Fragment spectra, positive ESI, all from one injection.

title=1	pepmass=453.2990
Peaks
113.000  20 = CH6O4P+
169.026  88 = C4H10O5P+
170.031  7
171.033  9
250.013  7
267.267  10
341.307  100 = C21H41O3+ loss of CH5O4P
342.311  24
343.199  9
343.312  9
360.221  7
361.210  9
435.291  44 = C22H44O6P+ loss of H2O
436.293  9
ID: [M+H]+ of C22H45O7P; a weak lead is CCCCCCCCCCCCCCCCCC(=O)OCC(O)COP(=O)(O)OC or something close to it. A better scan would help confirm this. RT 6.6 min.
Candidates for C22H45O7P [M+H]+, with the chance of each: CCCCCCCCCCCCCCCCCC(=O)OCC(O)COP(=O)(O)OC: 0.66; other: 0.34

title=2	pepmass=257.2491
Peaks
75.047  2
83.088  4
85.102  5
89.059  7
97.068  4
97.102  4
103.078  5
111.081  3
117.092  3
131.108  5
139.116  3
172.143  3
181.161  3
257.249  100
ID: Tentative composition C16H33O2+. RT 7.3 min.

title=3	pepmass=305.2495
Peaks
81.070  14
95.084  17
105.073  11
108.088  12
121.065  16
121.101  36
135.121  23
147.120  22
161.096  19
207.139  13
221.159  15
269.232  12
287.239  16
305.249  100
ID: The ion is C20H33O2+. RT 6.6 min.

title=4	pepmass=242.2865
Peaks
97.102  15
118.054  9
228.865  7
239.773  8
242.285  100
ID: Tentative composition C16H36N+. RT 8.0 min.

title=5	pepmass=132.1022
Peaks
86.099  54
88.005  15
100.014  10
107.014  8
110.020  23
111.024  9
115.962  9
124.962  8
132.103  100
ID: The ion is C6H14NO2+. RT 6.4 min.

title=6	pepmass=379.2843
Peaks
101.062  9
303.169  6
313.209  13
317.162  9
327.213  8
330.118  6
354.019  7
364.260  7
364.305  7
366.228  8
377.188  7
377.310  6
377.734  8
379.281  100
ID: The ion is C21H40NaO4+. This ion alone may not settle the call. RT 6.7 min.

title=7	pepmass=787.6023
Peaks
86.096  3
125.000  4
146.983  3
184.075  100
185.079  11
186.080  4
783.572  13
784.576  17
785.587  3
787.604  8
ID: The ion is C44H85NO8P+. Class: Glycerophospholipids. What was isolated is the M+1 isotope of that ion. RT 7.3 min.

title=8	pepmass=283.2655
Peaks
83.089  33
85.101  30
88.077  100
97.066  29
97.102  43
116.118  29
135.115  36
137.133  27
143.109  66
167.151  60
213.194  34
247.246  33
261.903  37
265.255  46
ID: Tentative composition C18H35O2+. Much of the strong signal is not assigned to this ion. RT 7.6 min.

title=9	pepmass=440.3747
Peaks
100.077  4 = C5H10NO+
113.979  3
128.071  54 = C6H10NO2+
129.076  6
142.084  7
145.114  3
188.088  4
331.218  3
339.228  5
354.172  3
357.200  3
394.366  14 = C25H48NO2+ loss of CH2O2
395.381  10
440.373  100 = C26H50NO4+ (precursor)
ID: Tentative composition C26H50NO4+. RT 6.7 min.

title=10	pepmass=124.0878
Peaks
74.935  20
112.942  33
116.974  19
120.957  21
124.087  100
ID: Tentative composition C6H10N3+. A better scan would help confirm this. RT 7.8 min.

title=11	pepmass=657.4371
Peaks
163.113  32 = C11H15O+
219.176  22 = C15H23O+
259.171  25 = C17H23O2+
267.124  58 = C14H19O5+
323.187  77 = C18H27O5+
324.191  13
415.176  21 = C23H27O7+
433.187  15 = C23H29O8+
471.240  14 = C27H35O7+ loss of C12H26O
489.249  55 = C27H37O8+ loss of C12H24
527.300  28 = C31H43O7+ loss of C8H18O
528.308  11
545.312  100 = C31H45O8+ loss of C8H16
546.314  29
ID: [M+H]+ of C39H60O8; a weak lead is CC(C)(C)c1cc(CCC(=O)OCC(CO)(CO)COC(=O)CCc2cc(C(C)(C)C)c(O)c(C(C)(C)C)c2)cc(C(C)(C)C)c1O or something close to it. Class: Benzene and substituted derivatives. RT 7.0 min.
Candidates for C39H60O8 [M+H]+, with the chance of each: CC(C)(C)c1cc(CCC(=O)OCC(CO)(CO)COC(=O)CCc2cc(C(C)(C)C)c(O)c(C(C)(C)C)c2)cc(C(C)(C)C)c1O: 0.36; CC(C)(C)c1cc(CCC(=O)OCC(C)(COC(=O)CCc2cc(C(C)(C)C)c(O)c(C(C)(C)C)c2)C(O)O)cc(C(C)(C)C)c1O: 0.04; other: 0.60

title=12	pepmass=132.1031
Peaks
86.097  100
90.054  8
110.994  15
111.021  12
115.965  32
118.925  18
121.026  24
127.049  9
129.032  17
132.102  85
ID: Tentative composition C6H14NO2+. A better scan would help confirm this. RT 7.3 min.

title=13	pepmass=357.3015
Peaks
109.104  11
111.084  11
123.107  11
149.134  12 = C11H17+
151.144  12
157.974  11
191.181  11 = C14H23+ loss of C7H18O4
247.245  20 = C18H31+ loss of C3H10O4
256.262  11
265.254  100 = C18H33O+ loss of C3H8O3
339.292  70 = C21H39O3+ loss of H2O
340.299  17
355.273  14
357.300  37 = C21H41O4+ (precursor)
ID: Ion C21H41O4+, likely [M+H]+ of C21H40O4; structure open. RT 6.7 min.

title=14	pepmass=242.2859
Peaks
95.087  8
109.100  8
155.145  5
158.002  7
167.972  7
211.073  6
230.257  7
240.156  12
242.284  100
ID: Tentative composition C16H36N+. A better scan would help confirm this. RT 6.3 min.

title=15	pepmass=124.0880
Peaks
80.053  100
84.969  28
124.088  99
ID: Tentative composition C6H10N3+. A better scan would help confirm this. RT 6.8 min.

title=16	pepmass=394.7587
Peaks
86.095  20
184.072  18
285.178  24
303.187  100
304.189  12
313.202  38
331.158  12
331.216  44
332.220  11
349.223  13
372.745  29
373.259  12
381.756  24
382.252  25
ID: By mass alone: 86.095 C5H12N+. RT 7.1 min.

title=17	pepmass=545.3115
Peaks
161.082  27 = C7H13O4+
163.114  100 = C11H15O+
267.123  89 = C14H19O5+
268.136  29
323.190  80 = C18H27O5+
415.175  49 = C23H27O7+ loss of C8H18O
433.180  63
471.236  23 = C27H35O7+ loss of C4H10O
478.324  18
489.241  27
507.507  23
527.299  30 = C31H43O7+ loss of H2O
528.293  23
531.269  22
ID: Tentative composition C31H45O8+. RT 7.0 min.
Candidates for C31H44O8 [M+H]+, with the chance of each: CC(C)(C)c1cc(CCC(=O)OCC(CO)(CO)COC(=O)CCc2ccc(O)c(C(C)(C)C)c2)ccc1O: 0.19; 20-Methoxy-Fijianolide A, C=C1CC(C)CC2CC=CC(CC=CC(=O)OC3CC(OC3(C=CC3CC(C)=CCO3)OC)C(O)C(O)C1)O2: 0.06; other: 0.75

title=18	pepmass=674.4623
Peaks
163.112  25 = C11H15O+
219.176  47 = C15H23O+
267.124  100 = C14H19O5+
323.187  85 = C18H27O5+
379.248  21 = C22H35O5+
415.173  41
433.186  42 = C23H29O8+
489.243  20
527.295  24
545.308  73
546.314  30
601.375  27 = C35H53O8+ loss of C4H11N
671.406  28
674.463  33 = C39H64NO8+ (precursor)
ID: [M+NH4]+ of C39H60O8; a weak lead is CC(C)(C)c1cc(CCC(=O)OCC(CO)(CO)COC(=O)CCc2cc(C(C)(C)C)c(O)c(C(C)(C)C)c2)cc(C(C)(C)C)c1O or something close to it. RT 7.0 min.
Candidates for C39H60O8 [M+NH4]+, with the chance of each: CC(C)(C)c1cc(CCC(=O)OCC(CO)(CO)COC(=O)CCc2cc(C(C)(C)C)c(O)c(C(C)(C)C)c2)cc(C(C)(C)C)c1O: 0.45; other: 0.55

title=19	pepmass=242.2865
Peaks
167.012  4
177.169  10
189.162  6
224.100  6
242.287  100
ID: Tentative composition C16H36N+. RT 6.8 min.

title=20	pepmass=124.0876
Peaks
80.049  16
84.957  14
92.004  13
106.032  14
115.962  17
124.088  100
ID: The ion is C6H10N3+. A better scan would help confirm this. RT 7.2 min.

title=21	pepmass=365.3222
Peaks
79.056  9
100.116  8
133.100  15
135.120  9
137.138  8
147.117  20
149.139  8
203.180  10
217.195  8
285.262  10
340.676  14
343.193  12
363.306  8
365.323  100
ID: By mass alone: 149.139 C5H17N4O+. RT 6.9 min.

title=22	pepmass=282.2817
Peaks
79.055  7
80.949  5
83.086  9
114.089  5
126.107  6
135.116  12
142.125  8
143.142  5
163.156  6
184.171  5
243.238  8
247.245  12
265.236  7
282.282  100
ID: The ion is C18H36NO+. A better scan would help confirm this. RT 6.5 min.

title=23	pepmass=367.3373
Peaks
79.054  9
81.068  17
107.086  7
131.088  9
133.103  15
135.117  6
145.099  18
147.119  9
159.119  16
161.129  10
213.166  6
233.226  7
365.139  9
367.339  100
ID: Tentative composition C27H43+. RT 7.9 min.

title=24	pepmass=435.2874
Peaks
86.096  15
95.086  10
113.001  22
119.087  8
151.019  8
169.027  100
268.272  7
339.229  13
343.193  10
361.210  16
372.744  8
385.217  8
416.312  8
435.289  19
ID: By mass alone: 119.087 C9H11+, 95.086 C7H11+, 86.096 C5H12N+. RT 6.7 min.

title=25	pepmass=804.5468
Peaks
86.096  3
125.000  4
146.984  7 = C4H4O4P+
184.040  3
184.075  100
185.079  6
274.094  3
450.298  3
478.337  4
621.483  11
622.494  6
745.472  4
746.478  6 = C40H70NNaO8P+ loss of C4H10
804.545  29 = C44H80NNaO8P+ (precursor)
ID: The ion is C44H80NNaO8P+. Class: Glycerophospholipids. A better scan would help confirm this. RT 7.1 min.

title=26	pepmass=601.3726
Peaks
149.062  13 = C9H9O2+
163.114  45 = C11H15O+
164.119  15
184.076  12
219.176  14 = C15H23O+
267.124  56 = C14H19O5+
323.188  100 = C18H27O5+
324.190  15
415.179  16 = C23H27O7+ loss of C12H26O
433.182  21
471.239  20 = C27H35O7+ loss of C8H18O
489.248  28 = C27H37O8+ loss of C8H16
527.304  13 = C31H43O7+ loss of C4H10O
545.312  18 = C31H45O8+ loss of C4H8
ID: Tentative composition C35H53O8+. RT 7.0 min.
Candidates for C35H52O8 [M+H]+, with the chance of each: CC(C)(C)c1cc(CCC(=O)OCC(CO)(CO)COC(=O)CCc2cc(C(C)(C)C)c(O)c(C(C)(C)C)c2)ccc1O (in silico): 0.13; other: 0.87

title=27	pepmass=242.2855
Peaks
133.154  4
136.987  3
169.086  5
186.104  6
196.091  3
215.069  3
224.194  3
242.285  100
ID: Tentative composition C16H36N+. RT 7.4 min.

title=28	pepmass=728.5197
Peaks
86.096  5 = C5H12N+
146.985  22 = C4H4O4P+
184.075  69
450.306  3
478.329  4
523.472  10
524.477  7
545.456  10
546.455  7 = C32H61NNaO4+ loss of C6H15O4P
669.446  14 = C35H67NaO8P+ loss of C3H9N
670.452  4
725.517  4
726.005  5
728.519  100 = C38H76NNaO8P+ (precursor)
ID: Tentative composition C38H76NNaO8P+. Class: Glycerophospholipids. RT 6.6 min.

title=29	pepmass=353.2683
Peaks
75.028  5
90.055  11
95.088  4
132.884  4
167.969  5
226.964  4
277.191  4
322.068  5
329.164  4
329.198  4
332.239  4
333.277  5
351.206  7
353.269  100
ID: Tentative composition C19H38NaO4+. This ion alone may not settle the call. RT 6.4 min.

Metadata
Species: Mus musculus
MS platform: Bruker impact HD (Q-TOF)
Run details: time: embryonic day 17.5; material: fetal brain
Project: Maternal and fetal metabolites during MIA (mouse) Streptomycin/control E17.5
